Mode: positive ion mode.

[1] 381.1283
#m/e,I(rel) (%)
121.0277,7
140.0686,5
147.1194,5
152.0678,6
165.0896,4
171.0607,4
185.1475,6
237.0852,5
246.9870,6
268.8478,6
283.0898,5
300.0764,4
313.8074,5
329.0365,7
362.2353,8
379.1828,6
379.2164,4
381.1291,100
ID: Tentative composition C20H22NaO6+. This scan alone may not settle the call. It comes off at 5.3 min.

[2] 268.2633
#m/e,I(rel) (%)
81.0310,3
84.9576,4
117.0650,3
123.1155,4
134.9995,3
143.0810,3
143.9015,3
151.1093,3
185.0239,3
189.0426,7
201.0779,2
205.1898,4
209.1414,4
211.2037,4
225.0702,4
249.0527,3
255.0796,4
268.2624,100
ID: Tentative composition C17H34NO+. This scan alone may not settle the call. It comes off at 5.3 min.

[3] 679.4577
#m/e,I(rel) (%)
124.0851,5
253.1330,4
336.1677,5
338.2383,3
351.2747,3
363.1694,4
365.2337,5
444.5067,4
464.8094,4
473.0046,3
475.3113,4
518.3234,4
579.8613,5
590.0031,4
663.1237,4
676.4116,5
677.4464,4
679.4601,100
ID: Tentative composition C33H68NaO12+. This ion alone may not settle the call. It comes off at 5.3 min.

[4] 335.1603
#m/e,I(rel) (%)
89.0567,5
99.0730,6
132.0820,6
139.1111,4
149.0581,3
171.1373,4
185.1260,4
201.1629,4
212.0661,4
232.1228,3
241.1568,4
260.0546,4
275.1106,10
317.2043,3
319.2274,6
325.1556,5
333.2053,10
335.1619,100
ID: Tentative composition C20H24NaO3+. This ion alone may not settle the call. It comes off at 5.3 min.

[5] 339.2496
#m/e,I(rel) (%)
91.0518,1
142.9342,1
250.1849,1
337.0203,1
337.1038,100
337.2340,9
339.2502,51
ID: Tentative composition C18H36NaO4+. Much of the strong signal is not assigned to this ion. It comes off at 5.6 min.

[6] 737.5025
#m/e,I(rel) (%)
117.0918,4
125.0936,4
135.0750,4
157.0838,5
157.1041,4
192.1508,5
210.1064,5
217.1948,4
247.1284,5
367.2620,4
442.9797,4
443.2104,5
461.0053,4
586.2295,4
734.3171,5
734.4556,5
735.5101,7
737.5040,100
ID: Tentative composition C36H74NaO13+. This ion alone may not settle the call. It comes off at 5.6 min.

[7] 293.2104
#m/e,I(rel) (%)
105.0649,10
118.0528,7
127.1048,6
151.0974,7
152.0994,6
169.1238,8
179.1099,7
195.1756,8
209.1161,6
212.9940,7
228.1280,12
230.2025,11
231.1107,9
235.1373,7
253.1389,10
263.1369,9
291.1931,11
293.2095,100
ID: Tentative composition C18H29O3+. This scan alone may not settle the call. It comes off at 5.6 min.

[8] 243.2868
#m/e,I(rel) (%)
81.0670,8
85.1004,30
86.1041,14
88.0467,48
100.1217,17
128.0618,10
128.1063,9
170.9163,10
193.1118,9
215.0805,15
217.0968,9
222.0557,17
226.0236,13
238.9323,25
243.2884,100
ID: Tentative composition C16H36N+. The selected precursor is its M+1 isotope peak. It comes off at 5.6 min.

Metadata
Species: Homo sapiens
Acquired on: maXis
Study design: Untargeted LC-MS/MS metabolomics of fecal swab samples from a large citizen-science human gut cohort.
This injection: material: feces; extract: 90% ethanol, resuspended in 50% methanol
Title: AmericanGut3K dataset
Accession: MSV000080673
